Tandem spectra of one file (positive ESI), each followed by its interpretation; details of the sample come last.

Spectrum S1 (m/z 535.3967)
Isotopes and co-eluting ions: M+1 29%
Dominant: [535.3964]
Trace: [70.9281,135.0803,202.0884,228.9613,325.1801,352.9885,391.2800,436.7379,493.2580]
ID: Best ion formula, uncertain: C30H56NaO6+. Another ion of the same compound would help confirm this. RT = 938 s CE 23.

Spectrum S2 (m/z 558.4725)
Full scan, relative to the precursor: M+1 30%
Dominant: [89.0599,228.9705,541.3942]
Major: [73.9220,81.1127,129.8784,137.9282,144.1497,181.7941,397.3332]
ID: Best ion formula, uncertain: C32H64NO6+. RT = 939 s CE 23.

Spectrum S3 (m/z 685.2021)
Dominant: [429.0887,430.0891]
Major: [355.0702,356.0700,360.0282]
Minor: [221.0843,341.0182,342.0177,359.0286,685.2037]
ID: Likely siloxane background ion. The spectrum may be mixed. RT = 939 s CE 23.

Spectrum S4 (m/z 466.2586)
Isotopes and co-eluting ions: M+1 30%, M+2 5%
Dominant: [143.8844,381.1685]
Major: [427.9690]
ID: Best ion formula, uncertain: C28H36NO5+. RT = 939 s CE 23.

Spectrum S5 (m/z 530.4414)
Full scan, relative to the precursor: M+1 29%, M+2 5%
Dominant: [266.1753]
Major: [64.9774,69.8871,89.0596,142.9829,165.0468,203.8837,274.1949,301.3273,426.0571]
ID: Best ion formula, uncertain: C30H60NO6+. Some main peaks are unassigned, so the spectrum may be mixed. RT = 940 s CE 23.

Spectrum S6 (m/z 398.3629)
Dominant: [134.1176 [C6H16NO2+],380.3523 [C24H46NO2+ (H2O lost)],398.3634 [C24H48NO3+ precursor]]
Major: [57.0699 [C4H9+],81.0699 [C6H9+],116.1070 [C6H14NO+],127.1118 [C8H15O+],155.1432 [C10H19O+]]
Minor: [156.1465,323.2937 [C21H39O2+ (C3H9NO lost)]]
ID: Tentatively the lipid FA 18:1 amide of diisopropanolamine (C24H47NO3, [M+H]+). The spectrum may be mixed. RT = 940 s CE 23.

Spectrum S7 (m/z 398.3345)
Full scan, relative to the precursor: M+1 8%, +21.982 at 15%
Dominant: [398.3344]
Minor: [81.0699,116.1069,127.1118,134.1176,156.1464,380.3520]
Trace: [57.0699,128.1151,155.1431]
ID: Ion formula C24H45O4+; adduct and structure open. The selected precursor is its M+1 isotope peak. RT = 941 s CE 23.

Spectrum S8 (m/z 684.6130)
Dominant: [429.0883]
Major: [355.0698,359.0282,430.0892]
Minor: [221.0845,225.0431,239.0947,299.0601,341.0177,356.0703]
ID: Likely siloxane background ion. The spectrum may be mixed. RT = 942 s CE 23.

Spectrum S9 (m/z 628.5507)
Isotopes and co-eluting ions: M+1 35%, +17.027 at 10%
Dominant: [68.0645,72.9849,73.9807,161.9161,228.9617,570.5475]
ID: Best ion formula, uncertain: C37H74NO6+. Some main peaks are unassigned, so the spectrum may be mixed. RT = 942 s CE 23.

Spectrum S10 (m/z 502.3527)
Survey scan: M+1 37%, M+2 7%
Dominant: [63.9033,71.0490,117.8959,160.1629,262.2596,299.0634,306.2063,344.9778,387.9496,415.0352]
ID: Likely siloxane background ion. This scan alone may not settle the call. RT = 942 s CE 23.

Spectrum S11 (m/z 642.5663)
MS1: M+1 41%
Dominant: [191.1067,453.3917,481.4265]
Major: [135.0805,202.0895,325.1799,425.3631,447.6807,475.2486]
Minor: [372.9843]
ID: Ion formula C38H76NO6+; adduct and structure open. RT = 944 s CE 23.

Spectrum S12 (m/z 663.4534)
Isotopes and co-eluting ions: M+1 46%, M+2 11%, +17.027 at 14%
Dominant: [551.3279 [C34H48O4P+ (C8H16 lost)],607.3904 [C38H56O4P+ (C4H8 lost)]]
Major: [495.2656 [C30H40O4P+ (C12H24 lost)],663.4521 [C42H64O4P+ precursor]]
Minor: [380.3524,381.3548]
ID: [M+H]+ of C42H63O4P, probably Tris(2,4-di-tert-butylphenyl)phosphate, CC(C)(C)c1ccc(OP(=O)(Oc2ccc(C(C)(C)C)cc2C(C)(C)C)Oc2ccc(C(C)(C)C)cc2C(C)(C)C)c(C(C)(C)C)c1. Likely class: Organic phosphoric acids and derivatives. RT = 944 s CE 23.
Possible structures for C42H63O4P [M+H]+ (probability): Tris(2,4-di-tert-butylphenyl)phosphate, CC(C)(C)c1ccc(OP(=O)(Oc2ccc(C(C)(C)C)cc2C(C)(C)C)Oc2ccc(C(C)(C)C)cc2C(C)(C)C)c(C(C)(C)C)c1 (0.78) | other (0.22)

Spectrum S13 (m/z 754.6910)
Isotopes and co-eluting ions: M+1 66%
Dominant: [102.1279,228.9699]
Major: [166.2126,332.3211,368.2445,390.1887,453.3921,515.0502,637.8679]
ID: Best ion formula, uncertain: C46H92NO6+. RT = 944 s CE 23.

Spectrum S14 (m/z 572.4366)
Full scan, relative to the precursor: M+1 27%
Dominant: [89.0599 [C4H9O2+],133.0858 [C6H13O3+],555.4108 [C28H59O10+ (NH3 lost)]]
Major: [85.1013 [C6H13+],133.9178,177.1124 [C8H17O4+],202.0895,298.2823,437.3150,514.6195]
ID: Best ion formula, uncertain: C28H62NO10+. RT = 944 s CE 23.

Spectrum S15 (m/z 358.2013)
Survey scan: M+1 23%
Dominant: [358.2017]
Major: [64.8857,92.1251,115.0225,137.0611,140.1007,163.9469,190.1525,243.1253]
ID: Best ion formula, uncertain: C21H28NO4+. This scan alone may not settle the call. RT = 945 s CE 23.

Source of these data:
Source: Homo sapiens
Acquired on: Thermo Orbitrap Exploris 240
This injection: material: cultured fibroblast cells; strain: HFF-hTERT fibroblasts; time: 72 hours post infection; treatment: mock infection; sample source: Primary human fibroblast cells (HFF); chromatography: Reversed phase; Phenomenex Kinetex C18 (100 x 2.1mm,2.6um)
Project: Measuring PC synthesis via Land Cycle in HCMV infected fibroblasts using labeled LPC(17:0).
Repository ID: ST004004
